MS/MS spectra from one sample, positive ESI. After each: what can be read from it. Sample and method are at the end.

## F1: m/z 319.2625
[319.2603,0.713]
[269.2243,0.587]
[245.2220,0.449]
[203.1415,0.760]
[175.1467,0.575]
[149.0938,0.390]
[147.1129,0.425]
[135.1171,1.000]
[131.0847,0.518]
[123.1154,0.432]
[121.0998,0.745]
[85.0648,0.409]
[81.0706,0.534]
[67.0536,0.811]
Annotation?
Tentatively the lipid FA 20:4 methyl ester (C21H34O2, [M+H]+).
Fragment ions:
67.0536 C5H7+
81.0706 C6H9+
85.0648 C5H9O+
131.0847 C10H11+ loss of C11H24O2
135.1171 C10H15+ loss of C11H20O2
175.1467 C13H19+ loss of C8H16O2
203.1415 C14H19O+ loss of C7H16O
269.2243 C20H29+ loss of CH6O2
319.2603 C21H35O2+ (precursor)

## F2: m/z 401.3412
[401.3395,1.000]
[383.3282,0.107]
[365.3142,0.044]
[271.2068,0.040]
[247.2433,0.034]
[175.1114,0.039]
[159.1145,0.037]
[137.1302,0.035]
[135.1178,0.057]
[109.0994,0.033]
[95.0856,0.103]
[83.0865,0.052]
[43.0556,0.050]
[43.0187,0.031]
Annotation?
By mass alone: 95.0856 C7H11+, 43.0187 C2H3O+.

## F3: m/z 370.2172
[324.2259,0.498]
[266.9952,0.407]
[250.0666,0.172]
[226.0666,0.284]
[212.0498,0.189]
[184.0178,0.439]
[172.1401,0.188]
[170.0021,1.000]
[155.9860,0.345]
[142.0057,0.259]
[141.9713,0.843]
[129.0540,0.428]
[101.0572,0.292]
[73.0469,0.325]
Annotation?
No confident match or formula.

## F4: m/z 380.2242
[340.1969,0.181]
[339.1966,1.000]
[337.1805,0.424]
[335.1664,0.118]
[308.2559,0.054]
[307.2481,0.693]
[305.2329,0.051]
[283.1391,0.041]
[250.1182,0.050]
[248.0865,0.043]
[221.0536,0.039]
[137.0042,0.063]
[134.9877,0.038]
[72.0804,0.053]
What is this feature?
Neutral losses: C2H7N to 335.1664. By mass alone: 72.0804 C4H10N+. Formula candidates: C21H34NO3S+, score 0.29.

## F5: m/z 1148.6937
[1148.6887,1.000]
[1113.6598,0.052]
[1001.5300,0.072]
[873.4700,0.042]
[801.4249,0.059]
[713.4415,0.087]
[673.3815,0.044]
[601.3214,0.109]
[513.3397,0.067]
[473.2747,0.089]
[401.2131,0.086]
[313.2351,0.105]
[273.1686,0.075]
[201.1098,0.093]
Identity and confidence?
Neutral losses: H2O + NH3 to 1113.6598.

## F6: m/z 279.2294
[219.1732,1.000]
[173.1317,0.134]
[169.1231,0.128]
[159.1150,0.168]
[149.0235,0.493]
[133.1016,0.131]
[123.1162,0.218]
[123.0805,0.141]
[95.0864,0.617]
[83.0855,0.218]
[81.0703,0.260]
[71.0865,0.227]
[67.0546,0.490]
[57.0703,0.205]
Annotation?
By mass alone: 123.1162 C9H15+, 83.0855 C6H11+, 67.0546 C5H7+, 57.0703 C4H9+.

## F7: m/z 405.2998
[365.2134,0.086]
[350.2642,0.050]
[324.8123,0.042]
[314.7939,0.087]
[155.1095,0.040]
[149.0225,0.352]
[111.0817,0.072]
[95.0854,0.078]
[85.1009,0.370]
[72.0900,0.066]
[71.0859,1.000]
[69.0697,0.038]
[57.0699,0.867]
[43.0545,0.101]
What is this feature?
C25H41O4+; most likely C25H40O4 as [M+H]+. No structure assigned. Likely class: Benzene and substituted derivatives.
Chance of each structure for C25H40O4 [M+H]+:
1-O-heptyl 2-O-(8-methylnonyl) benzene-1,2-dicarboxylate, CCCCCCCOC(=O)c1ccccc1C(=O)OCCCCCCCC(C)C 0.20
CC(C)CCCCCCCOC(=O)c1ccccc1C(=O)OCCCCC(C)C (in silico) 0.10
CC(C)CCCCCCOC(=O)c1ccccc1C(=O)OCCCCCC(C)C 0.05
CCCCCCCCCCOC(=O)c1ccccc1C(=O)OC(C(C)C)C(C)C 0.04
other 0.61
Fragment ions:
43.0545 C3H7+
57.0699 C4H9+
71.0859 C5H11+
85.1009 C6H13+
95.0854 C7H11+
149.0225 C8H5O3+

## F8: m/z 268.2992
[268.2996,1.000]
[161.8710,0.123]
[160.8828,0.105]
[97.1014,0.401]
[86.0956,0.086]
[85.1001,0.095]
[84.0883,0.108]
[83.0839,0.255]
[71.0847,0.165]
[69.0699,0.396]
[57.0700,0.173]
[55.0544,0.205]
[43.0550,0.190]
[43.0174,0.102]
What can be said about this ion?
[M+H]+ of C18H37N; a weak lead is 2-dodecyl-6-methylpiperidine, CCCCCCCCCCCCC1CCCC(C)N1 or something close to it. Likely class: Harmala alkaloids.
Chance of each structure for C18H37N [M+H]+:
2-dodecyl-6-methylpiperidine, CCCCCCCCCCCCC1CCCC(C)N1 0.54
Oleylamine, CCCCCCCCC=CCCCCCCCCN 0.05
other 0.41
Fragment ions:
43.0550 C3H7+
55.0544 C4H7+
57.0700 C4H9+
69.0699 C5H9+ loss of C13H29N
71.0847 C5H11+ loss of C13H27N
85.1001 C6H13+ loss of C12H25N
86.0956 C5H12N+ loss of C13H26
97.1014 C7H13+ loss of C11H25N
268.2996 C18H38N+ (precursor)

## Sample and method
Organism: Homo sapiens
Instrument: 6545 Q-TOF LC/MS
Dataset: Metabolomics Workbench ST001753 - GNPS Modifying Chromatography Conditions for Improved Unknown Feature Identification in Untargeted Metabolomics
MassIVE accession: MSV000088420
